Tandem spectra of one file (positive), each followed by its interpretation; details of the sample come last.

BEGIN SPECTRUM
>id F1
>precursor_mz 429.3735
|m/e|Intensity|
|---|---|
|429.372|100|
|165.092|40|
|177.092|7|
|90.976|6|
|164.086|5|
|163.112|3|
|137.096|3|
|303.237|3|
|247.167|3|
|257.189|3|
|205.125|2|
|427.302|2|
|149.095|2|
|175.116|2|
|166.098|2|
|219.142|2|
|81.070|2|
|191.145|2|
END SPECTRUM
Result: Ion formula C29H49O2+; adduct and structure open. Retention 13.4 min.

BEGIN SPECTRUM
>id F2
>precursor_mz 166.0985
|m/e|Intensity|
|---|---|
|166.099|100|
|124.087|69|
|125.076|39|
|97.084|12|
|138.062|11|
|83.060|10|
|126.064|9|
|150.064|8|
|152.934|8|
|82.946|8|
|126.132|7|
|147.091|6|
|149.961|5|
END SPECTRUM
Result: Losses from the precursor: C2H2O to 124.087. Low-mass fragments fit 83.060 C4H7N2+. No confident formula. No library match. Retention 13.4 min.

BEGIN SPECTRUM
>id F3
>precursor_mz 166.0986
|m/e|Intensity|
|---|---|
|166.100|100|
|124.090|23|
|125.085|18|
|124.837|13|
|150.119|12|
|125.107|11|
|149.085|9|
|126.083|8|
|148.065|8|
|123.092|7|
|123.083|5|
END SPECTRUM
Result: Losses from the precursor: HNCO to 123.092. Low-mass fragments fit 123.092 C7H11N2+. No confident formula. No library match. Retention 13.4 min.

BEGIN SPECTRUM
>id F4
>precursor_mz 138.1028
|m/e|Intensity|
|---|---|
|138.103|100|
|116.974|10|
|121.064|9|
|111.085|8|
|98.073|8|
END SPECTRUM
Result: Ion formula probably C7H12N3+. Retention 13.4 min.

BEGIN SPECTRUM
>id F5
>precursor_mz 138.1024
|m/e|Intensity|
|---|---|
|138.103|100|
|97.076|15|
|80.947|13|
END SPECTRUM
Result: Ion formula probably C7H12N3+. This scan alone may not settle the call. Estimated probability 0.90. Retention 13.5 min.
Fragment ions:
- 97.076 = C5H9N2+
- 138.103 = C7H12N3+ (precursor)

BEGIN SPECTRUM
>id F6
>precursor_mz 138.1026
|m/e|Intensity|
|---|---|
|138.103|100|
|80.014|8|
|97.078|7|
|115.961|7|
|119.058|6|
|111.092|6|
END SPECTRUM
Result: Ion formula probably C7H12N3+. Retention 13.6 min.

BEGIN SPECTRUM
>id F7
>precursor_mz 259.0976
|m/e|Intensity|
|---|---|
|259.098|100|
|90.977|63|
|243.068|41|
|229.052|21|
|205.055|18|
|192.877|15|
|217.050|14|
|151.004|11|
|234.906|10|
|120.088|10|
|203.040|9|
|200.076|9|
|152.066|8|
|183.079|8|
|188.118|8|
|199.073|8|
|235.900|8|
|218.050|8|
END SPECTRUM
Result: Ion formula probably C15H15O4+. This scan alone may not settle the call. Retention 13.7 min.

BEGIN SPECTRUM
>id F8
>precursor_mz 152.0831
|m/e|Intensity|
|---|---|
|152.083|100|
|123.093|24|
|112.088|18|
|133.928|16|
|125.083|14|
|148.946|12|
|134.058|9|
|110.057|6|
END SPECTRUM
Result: Ion formula probably C7H10N3O+. This scan alone may not settle the call. Retention 13.8 min.

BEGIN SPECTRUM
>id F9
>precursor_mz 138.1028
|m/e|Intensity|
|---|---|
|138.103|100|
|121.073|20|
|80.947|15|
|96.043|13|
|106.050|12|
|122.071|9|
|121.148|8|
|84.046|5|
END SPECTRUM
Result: Ion formula probably C7H12N3+. Retention 13.8 min.

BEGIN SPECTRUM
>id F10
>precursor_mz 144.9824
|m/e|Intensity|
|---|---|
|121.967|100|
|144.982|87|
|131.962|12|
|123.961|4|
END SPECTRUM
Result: Likely inorganic or metal-containing ion. Estimated probability 0.80. Retention 13.9 min.

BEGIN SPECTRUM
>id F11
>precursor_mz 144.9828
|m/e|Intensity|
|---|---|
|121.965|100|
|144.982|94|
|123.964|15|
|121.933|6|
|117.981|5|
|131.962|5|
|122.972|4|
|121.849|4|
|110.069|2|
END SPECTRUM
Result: Likely inorganic or metal-containing ion. Estimated probability 0.80. Retention 13.9 min.

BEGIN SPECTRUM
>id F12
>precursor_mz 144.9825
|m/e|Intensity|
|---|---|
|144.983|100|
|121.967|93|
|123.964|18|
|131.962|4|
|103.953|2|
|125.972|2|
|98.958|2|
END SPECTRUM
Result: Likely inorganic or metal-containing ion. Estimated probability 0.80. Retention 13.9 min.

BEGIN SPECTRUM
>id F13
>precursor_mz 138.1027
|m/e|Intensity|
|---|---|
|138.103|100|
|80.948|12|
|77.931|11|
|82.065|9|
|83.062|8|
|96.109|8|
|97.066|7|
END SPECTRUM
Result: Ion formula probably C7H12N3+. Retention 13.9 min.

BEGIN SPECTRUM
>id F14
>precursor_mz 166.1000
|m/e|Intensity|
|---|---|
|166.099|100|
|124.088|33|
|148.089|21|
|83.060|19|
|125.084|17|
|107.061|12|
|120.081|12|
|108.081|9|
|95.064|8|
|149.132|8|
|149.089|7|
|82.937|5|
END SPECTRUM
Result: Losses from the precursor: H2O to 148.089. No confident formula. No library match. Retention 14.0 min.

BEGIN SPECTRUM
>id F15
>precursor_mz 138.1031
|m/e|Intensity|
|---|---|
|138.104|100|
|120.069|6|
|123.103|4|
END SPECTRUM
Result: C7H12N3+; most likely C7H11N3 as [M+H]+. No structure assigned. This scan alone may not settle the call. Estimated probability 0.84. Retention 14.0 min.
Structure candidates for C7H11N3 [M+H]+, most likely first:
- 2,4,6-triaminotoluene, Cc1c(N)cc(N)cc1N, p=0.21
- 3,4-diimino-2,5-dimethylcyclopenten-1-amine, CC1=C(N)C(C)C(=N)C1=N, p=0.14
- 6-ethylpyridine-2,3-diamine, CCc1ccc(N)c(N)n1, p=0.06
- other, p=0.59

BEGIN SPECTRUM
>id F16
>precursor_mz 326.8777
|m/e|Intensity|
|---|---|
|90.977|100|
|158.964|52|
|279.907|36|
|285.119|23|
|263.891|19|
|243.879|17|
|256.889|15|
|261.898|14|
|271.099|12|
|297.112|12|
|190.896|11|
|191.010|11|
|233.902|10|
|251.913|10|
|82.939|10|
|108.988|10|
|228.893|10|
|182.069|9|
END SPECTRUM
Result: Likely salt cluster ion: C2H6O6Cl2Na4K+. This scan alone may not settle the call. Estimated probability 0.93. Retention 14.0 min.

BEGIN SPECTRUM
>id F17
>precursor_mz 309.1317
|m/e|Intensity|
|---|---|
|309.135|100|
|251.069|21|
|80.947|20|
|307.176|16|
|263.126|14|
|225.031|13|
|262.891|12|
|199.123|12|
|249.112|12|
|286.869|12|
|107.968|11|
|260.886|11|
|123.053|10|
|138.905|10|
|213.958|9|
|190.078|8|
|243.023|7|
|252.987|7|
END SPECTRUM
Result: Losses from the precursor: CH2O2 to 263.126, C2H4O2 to 249.112. No confident formula. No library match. Retention 14.0 min.

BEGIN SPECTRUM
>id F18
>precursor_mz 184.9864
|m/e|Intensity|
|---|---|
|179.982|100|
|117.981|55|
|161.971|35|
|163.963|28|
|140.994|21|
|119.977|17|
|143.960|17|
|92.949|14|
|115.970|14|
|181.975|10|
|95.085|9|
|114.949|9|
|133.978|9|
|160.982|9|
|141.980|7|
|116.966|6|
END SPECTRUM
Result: Likely inorganic or metal-containing ion. Estimated probability 0.80. Retention 14.1 min.

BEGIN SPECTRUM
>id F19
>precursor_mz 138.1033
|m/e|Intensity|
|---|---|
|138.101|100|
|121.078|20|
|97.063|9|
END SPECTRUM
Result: Ion formula C7H12N3+; adduct and structure open. This scan alone may not settle the call. Retention 14.1 min.

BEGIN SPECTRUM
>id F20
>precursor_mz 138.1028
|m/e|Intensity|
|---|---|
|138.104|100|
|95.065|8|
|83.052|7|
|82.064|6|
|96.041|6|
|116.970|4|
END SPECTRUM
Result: Ion formula probably C7H12N3+. Retention 14.1 min.

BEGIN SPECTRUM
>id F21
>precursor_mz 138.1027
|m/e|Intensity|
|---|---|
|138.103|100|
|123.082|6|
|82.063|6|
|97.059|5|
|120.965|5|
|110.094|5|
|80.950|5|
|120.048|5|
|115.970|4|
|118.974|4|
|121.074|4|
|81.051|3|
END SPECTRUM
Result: Ion formula probably C7H12N3+. Retention 14.2 min.

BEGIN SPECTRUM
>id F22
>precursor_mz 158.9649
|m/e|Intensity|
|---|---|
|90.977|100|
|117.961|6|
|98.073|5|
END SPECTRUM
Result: Likely salt cluster ion: C2H2O4Na3+. This scan alone may not settle the call. Estimated probability 0.92. Retention 14.3 min.

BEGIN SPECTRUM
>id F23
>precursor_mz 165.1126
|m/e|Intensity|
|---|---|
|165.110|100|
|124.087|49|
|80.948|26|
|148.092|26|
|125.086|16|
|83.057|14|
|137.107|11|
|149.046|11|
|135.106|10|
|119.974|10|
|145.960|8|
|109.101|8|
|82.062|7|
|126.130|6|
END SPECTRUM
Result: Low-mass fragments fit 137.107 C8H13N2+. No confident formula. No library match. Retention 14.3 min.

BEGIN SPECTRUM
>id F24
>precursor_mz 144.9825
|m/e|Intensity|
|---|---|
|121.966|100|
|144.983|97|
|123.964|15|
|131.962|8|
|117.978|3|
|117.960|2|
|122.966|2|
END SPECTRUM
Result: Likely inorganic or metal-containing ion. Estimated probability 0.80. Retention 14.4 min.

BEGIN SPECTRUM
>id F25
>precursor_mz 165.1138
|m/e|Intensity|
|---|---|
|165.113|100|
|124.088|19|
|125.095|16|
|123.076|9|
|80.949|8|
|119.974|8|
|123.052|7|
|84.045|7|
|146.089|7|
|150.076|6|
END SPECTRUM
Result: Ion formula probably C8H13N4+. This scan alone may not settle the call. Retention 14.4 min.

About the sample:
Species: Citrus sinensis
Instrument: maXis 4G
Study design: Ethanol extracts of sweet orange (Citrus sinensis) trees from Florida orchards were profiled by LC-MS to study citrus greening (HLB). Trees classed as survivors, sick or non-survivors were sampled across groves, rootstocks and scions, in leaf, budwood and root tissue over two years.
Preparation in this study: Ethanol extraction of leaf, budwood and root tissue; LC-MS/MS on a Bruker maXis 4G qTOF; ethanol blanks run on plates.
Material: Leaf
Health: Survivor
Setting: orchard grove
Extract: ethanol
Genotype: rootstock Swingle
Disease rating: 1.5
Strain: Hamlin scion
Title: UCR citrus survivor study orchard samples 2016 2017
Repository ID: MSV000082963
